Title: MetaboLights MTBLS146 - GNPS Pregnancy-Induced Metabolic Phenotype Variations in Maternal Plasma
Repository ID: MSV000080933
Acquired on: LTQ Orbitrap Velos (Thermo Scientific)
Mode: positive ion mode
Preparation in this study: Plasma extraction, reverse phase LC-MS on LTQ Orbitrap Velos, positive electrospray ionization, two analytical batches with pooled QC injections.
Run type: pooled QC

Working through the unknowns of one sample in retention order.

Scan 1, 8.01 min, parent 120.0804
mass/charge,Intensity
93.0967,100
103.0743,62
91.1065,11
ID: Best ion formula, uncertain: C8H10N+. This scan alone may not settle the call. Much of the strong signal is not assigned to this ion.

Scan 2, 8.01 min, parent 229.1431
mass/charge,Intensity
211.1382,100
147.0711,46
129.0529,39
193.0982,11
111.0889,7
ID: Best ion formula, uncertain: C12H21O4+. This scan alone may not settle the call. Much of the strong signal is not assigned to this ion.

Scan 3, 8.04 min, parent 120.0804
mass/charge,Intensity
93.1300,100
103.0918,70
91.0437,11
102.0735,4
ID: Best ion formula, uncertain: C8H10N+. This scan alone may not settle the call. Much of the strong signal is not assigned to this ion.

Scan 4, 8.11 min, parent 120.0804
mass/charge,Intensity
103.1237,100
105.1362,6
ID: Best ion formula, uncertain: C8H10N+. This scan alone may not settle the call. Much of the strong signal is not assigned to this ion.

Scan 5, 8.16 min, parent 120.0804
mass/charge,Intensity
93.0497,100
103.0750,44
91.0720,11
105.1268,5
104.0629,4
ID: Best ion formula, uncertain: C8H10N+. This scan alone may not settle the call. Much of the strong signal is not assigned to this ion.

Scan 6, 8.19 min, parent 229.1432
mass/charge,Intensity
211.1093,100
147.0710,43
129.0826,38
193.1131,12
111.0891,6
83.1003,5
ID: Best ion formula, uncertain: C12H21O4+. This scan alone may not settle the call. Much of the strong signal is not assigned to this ion.

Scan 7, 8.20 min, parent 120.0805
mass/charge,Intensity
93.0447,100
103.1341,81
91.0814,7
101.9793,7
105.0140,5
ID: Best ion formula, uncertain: C8H10N+. This scan alone may not settle the call. Much of the strong signal is not assigned to this ion.

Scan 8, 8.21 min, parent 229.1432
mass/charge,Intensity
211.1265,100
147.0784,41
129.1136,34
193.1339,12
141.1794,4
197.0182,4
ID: Best ion formula, uncertain: C12H21O4+. This scan alone may not settle the call. Much of the strong signal is not assigned to this ion.
